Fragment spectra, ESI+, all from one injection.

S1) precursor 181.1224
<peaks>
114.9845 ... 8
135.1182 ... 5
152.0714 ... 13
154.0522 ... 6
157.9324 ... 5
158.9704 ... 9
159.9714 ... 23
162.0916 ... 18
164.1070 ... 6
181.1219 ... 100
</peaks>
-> Composition C11H17O2+; not identified further. This scan alone may not settle the call. Retention time: 5.8 min.

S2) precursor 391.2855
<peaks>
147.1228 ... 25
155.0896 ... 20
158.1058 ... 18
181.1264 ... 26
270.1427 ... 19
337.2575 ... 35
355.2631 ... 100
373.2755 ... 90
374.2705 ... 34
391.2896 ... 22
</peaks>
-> Likely formula C24H38O4 ([M+H]+, ion C24H39O4+). Some main peaks are unassigned, so the spectrum may be mixed. Retention time: 6.1 min.

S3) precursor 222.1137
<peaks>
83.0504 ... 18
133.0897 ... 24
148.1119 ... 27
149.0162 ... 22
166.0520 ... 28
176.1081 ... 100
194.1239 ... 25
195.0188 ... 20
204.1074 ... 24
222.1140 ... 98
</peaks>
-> Likely formula C12H15NO3 ([M+H]+, ion C12H16NO3+). Retention time: 5.7 min.

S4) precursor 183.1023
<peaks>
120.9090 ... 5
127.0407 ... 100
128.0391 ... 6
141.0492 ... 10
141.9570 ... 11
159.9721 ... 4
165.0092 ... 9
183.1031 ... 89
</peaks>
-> Best ion formula, uncertain: C10H15O3+. This scan alone may not settle the call. Some main peaks are unassigned, so the spectrum may be mixed. Retention time: 5.7 min.

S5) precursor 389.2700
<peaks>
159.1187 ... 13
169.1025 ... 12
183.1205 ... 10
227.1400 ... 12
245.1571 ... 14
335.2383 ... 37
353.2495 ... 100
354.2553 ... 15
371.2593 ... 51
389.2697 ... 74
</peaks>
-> Likely formula C24H36O4 ([M+H]+, ion C24H37O4+). Likely class: Steroids and steroid derivatives. This scan alone may not settle the call. Confidence 0.79. Retention time: 6.1 min.
Candidates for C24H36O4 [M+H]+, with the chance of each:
3,12-Diketocholanic acid, CC(CCC(=O)O)C1CCC2C3CCC4CC(=O)CCC4(C)C3CC(=O)C12C 0.29
7,12-Dioxo-5beta-cholan-24-oic acid, CC(CCC(=O)O)C1CCC2C3C(=O)CC4CCCCC4(C)C3CC(=O)C12C 0.04
none of these 0.67
Peak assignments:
169.1025 C13H13+
335.2383 C24H31O+ (3 H2O lost)
353.2495 C24H33O2+ (2 H2O lost)
371.2593 C24H35O3+ (H2O lost)
389.2697 C24H37O4+ precursor

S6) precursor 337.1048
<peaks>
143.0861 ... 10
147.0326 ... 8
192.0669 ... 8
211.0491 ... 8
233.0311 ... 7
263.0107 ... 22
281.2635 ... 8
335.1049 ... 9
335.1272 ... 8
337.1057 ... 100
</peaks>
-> Low-mass fragments fit 143.0861 C11H11+. Retention time: 6.0 min.

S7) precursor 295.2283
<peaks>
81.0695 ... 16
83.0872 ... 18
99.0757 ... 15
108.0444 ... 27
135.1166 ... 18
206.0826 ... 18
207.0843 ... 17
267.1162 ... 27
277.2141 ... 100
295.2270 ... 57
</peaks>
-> Best ion formula, uncertain: C18H31O3+. Retention time: 5.9 min.

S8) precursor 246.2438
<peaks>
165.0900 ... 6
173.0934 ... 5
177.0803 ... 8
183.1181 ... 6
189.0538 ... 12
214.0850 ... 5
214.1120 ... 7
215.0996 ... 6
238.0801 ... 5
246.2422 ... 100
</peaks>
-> Composition C14H32NO2+; not identified further. This scan alone may not settle the call. Retention time: 5.7 min.

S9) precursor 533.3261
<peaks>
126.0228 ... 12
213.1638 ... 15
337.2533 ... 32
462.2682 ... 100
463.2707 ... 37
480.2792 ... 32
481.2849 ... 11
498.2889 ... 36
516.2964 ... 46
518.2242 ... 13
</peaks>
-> Likely Taurocholic acid, CC(CCC(=O)NCCS(=O)(=O)O)C1CCC2C3C(O)CC4CC(O)CCC4(C)C3CC(O)C12C or a close isomer (C26H45NO7S, [M+NH4]+). Likely class: Steroids and steroid derivatives. Confidence 0.82. Retention time: 5.6 min.
Candidates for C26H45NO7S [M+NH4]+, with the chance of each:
Taurocholic acid, CC(CCC(=O)NCCS(=O)(=O)O)C1CCC2C3C(O)CC4CC(O)CCC4(C)C3CC(O)C12C 0.31
CC(CCC(=O)NCCS(=O)(=O)O)C1CCC2C3(O)CCC4CC(O)CCC4(C)C3CC(O)C12C 0.09
CC(CCC(=O)NCCS(=O)(=O)O)C1CCC2C3C(O)CC4CC(O)CCC4(C)C3(O)CCC12C 0.05
CC1CC(O)CC2CC(O)C3C(CC(O)C4(C)C(C(C)CCC(=O)NCCS(=O)(=O)O)CCC34)C12 0.05
CC(CCC(=O)NCCS(=O)(=O)O)C1C(O)CC2C3C(O)CC4CC(O)CCC4(C)C3CCC21C 0.04
none of these 0.46
Peak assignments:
126.0228 C2H8NO3S+
213.1638 C16H21+
462.2682 C26H40NO4S+ (H9NO3 lost)
480.2792 C26H42NO5S+ (2 H2O + NH3 lost)
498.2889 C26H44NO6S+ (H2O + NH3 lost)

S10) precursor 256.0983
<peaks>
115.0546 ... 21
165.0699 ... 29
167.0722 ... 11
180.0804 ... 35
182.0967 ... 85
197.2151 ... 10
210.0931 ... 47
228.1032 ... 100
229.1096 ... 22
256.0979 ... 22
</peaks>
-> Neutral losses: CO to 228.1032, CH2O2 to 210.0931, C2H2O3 to 182.0967. Low-mass fragments fit 115.0546 C9H7+. Retention time: 6.0 min.

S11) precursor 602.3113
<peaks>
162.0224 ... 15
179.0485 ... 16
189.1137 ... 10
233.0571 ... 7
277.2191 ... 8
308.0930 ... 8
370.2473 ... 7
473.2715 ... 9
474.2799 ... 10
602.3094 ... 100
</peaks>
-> Best ion formula, uncertain: C28H48N3O9S+. Confidence 0.56. Retention time: 6.1 min.
Peak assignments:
162.0224 C5H8NO3S+
233.0571 C11H9N2O4+
277.2191 C15H33O2S+
370.2473 C19H34N2O5+•
602.3094 C28H48N3O9S+ precursor

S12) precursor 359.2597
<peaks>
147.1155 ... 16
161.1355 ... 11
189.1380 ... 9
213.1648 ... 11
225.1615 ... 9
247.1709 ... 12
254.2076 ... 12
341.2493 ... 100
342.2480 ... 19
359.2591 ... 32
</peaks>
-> Best ion formula, uncertain: C23H35O3+. Confidence 0.88. Retention time: 6.1 min.
Peak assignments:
213.1648 C16H21+
247.1709 C16H23O2+
341.2493 C23H33O2+ (H2O lost)

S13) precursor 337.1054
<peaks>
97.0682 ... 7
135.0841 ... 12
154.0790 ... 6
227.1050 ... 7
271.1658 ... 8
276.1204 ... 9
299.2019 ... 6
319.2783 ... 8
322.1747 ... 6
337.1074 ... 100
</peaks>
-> Best ion formula, uncertain: C18H18NaO5+. This scan alone may not settle the call. Retention time: 5.4 min.

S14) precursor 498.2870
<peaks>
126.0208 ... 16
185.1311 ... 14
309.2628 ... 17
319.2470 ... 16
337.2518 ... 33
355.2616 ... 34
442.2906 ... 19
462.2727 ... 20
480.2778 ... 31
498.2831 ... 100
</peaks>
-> Best ion formula, uncertain: C29H40NO6+. Retention time: 5.8 min.

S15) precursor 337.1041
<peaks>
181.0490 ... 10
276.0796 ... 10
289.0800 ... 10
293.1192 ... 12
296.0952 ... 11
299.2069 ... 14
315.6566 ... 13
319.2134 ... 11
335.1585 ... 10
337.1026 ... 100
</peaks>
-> No confident match or formula. Retention time: 5.4 min.

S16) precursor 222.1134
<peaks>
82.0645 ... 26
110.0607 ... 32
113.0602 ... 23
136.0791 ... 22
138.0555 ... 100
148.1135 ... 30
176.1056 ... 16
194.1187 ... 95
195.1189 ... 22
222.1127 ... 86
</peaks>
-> Likely formula C12H15NO3 ([M+H]+, ion C12H16NO3+). This scan alone may not settle the call. Confidence 0.71. Retention time: 5.9 min.
Candidates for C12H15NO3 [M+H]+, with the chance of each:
CCC(C)C1C(=O)OCc2ccc(C=O)n21 0.38
CC(C)CC1C(=O)OCc2ccc(C=O)n21 0.13
none of these 0.49
Peak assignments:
82.0645 C5H8N+
110.0607 C6H8NO+
113.0602 C6H9O2+
138.0555 C7H8NO2+ (C5H8O lost)
194.1187 C11H16NO2+ (CO lost)
222.1127 C12H16NO3+ precursor

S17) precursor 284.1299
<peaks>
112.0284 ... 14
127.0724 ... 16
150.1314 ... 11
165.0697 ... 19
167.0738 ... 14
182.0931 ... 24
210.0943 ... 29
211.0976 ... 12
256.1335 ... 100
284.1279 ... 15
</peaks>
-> Likely formula C17H17NO3 ([M+H]+, ion C17H18NO3+). This scan alone may not settle the call. Confidence 0.77. Retention time: 5.9 min.
Peak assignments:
165.0697 C13H9+
167.0738 C12H9N+•
182.0931 C10H14O3+•
256.1335 C16H18NO2+ (CO lost)
284.1279 C17H18NO3+ precursor

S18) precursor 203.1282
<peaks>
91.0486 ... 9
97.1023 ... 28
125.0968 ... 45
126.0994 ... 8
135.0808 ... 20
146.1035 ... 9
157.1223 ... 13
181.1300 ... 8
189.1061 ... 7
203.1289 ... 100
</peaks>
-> Best ion formula, uncertain: C10H19O4+. Confidence 0.88. Retention time: 5.4 min.
Peak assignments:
97.1023 C7H13+
125.0968 C8H13O+ (C2H6O3 lost)
135.0808 C9H11O+ (CH8O3 lost)
157.1223 C9H17O2+ (CH2O2 lost)
203.1289 C10H19O4+ precursor

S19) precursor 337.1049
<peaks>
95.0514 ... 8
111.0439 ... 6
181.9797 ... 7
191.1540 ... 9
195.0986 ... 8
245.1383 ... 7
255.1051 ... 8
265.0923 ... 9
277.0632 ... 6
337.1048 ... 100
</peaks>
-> Best ion formula, uncertain: C18H18NaO5+. This scan alone may not settle the call. Retention time: 5.3 min.

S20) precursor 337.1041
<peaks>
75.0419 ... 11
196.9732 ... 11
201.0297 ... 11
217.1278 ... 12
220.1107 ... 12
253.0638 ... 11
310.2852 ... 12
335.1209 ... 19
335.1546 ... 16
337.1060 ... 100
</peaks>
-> Best ion formula, uncertain: C18H18NaO5+. This scan alone may not settle the call. Retention time: 5.4 min.

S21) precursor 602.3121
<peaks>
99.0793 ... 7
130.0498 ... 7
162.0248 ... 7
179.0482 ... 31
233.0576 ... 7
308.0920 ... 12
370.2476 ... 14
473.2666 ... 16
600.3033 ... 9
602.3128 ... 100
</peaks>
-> Best ion formula, uncertain: C28H48N3O9S+. Likely class: Carboxylic acids and derivatives. Confidence 0.59. Retention time: 6.1 min.
Peak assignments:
130.0498 C5H8NO3+
162.0248 C8H6N2S+•
179.0482 C5H11N2O3S+
602.3128 C28H48N3O9S+ precursor

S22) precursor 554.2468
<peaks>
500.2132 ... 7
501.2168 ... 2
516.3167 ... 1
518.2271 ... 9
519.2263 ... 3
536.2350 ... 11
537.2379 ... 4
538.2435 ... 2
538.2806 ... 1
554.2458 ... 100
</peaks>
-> Neutral losses: H2O to 536.2350, 2 H2O to 518.2271, 3 H2O to 500.2132. Retention time: 5.6 min.

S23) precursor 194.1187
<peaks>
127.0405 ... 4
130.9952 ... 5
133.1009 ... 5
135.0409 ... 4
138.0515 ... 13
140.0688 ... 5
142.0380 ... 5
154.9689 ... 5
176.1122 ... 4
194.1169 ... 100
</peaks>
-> Likely formula C11H15NO2 ([M+H]+, ion C11H16NO2+). Retention time: 6.0 min.

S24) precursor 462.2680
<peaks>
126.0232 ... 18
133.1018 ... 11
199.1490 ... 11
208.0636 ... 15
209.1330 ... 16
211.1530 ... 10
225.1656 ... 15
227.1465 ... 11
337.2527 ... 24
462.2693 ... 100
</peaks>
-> Best ion formula, uncertain: C26H40NO4S+. Confidence 0.61. Retention time: 5.5 min.
Peak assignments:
133.1018 C10H13+
199.1490 C15H19+
208.0636 C7H14NO4S+
209.1330 C16H17+
211.1530 C13H23S+
227.1465 C13H23OS+
337.2527 C24H33O+
462.2693 C26H40NO4S+ precursor

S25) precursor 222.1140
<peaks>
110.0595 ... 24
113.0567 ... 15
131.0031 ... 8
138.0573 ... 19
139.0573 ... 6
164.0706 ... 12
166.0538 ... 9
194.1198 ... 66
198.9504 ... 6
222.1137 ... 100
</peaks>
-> Composition C12H16NO3+; not identified further. This scan alone may not settle the call. Retention time: 5.9 min.

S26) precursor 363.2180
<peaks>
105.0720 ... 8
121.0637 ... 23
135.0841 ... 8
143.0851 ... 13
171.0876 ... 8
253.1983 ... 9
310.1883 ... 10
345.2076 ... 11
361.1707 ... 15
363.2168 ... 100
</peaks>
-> Best ion formula, uncertain: C21H31O5+. Retention time: 5.4 min.

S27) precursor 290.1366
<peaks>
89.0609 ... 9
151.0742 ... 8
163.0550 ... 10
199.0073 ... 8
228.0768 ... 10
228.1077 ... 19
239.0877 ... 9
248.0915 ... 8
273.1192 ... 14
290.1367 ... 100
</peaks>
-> Best ion formula, uncertain: C14H21NNaO4+. Another ion of the same compound would help confirm this. Retention time: 5.9 min.

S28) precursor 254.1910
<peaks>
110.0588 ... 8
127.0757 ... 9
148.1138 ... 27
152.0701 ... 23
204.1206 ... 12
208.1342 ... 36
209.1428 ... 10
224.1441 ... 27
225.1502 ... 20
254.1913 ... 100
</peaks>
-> Best ion formula, uncertain: C18H24N+. This scan alone may not settle the call. Retention time: 5.4 min.

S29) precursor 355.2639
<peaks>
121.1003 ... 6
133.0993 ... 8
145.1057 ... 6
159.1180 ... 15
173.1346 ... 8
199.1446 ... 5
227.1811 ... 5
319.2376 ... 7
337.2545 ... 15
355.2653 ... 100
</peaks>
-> Composition C24H35O2+; not identified further. Retention time: 6.0 min.

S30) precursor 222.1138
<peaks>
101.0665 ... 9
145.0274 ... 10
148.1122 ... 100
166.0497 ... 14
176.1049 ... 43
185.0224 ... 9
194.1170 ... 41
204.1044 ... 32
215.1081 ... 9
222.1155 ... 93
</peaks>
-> Neutral losses: C2H2O3 to 148.1122. Low-mass fragments fit 148.1122 C10H14N+. Retention time: 5.7 min.

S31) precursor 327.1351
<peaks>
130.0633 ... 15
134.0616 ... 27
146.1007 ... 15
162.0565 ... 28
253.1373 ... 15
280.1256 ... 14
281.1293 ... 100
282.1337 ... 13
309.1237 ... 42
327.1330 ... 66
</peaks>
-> Likely formula C18H18N2O4 ([M+H]+, ion C18H19N2O4+). Retention time: 5.7 min.

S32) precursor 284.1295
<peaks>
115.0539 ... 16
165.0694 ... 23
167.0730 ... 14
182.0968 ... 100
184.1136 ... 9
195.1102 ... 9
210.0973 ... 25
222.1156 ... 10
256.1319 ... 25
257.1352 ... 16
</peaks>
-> Likely formula C17H17NO3 ([M+H]+, ion C17H18NO3+). Confidence 0.75. Retention time: 5.9 min.
Peak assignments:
115.0539 C9H7+
165.0694 C13H9+
167.0730 C12H9N+•
182.0968 C13H12N+

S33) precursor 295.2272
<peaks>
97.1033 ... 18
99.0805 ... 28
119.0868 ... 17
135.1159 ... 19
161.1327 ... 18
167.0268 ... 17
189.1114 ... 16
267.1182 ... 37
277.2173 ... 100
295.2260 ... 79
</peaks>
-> Composition C18H31O3+; not identified further. Retention time: 5.9 min.

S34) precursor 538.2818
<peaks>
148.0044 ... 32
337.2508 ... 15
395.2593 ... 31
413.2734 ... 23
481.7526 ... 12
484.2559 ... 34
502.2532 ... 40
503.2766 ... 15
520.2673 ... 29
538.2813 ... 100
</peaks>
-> Composition C26H45NNaO7S+; not identified further. Retention time: 5.6 min.

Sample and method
Source: Mus musculus
Instrument: Bruker impact HD (Q-TOF)
Preparation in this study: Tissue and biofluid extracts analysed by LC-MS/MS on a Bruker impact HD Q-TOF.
Time: embryonic day 17.5
Treatment: saline (vehicle control)
Material: maternal liver
Title: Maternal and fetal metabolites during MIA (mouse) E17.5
Tags: Microbiome, pregnancy, fetomaternal
MassIVE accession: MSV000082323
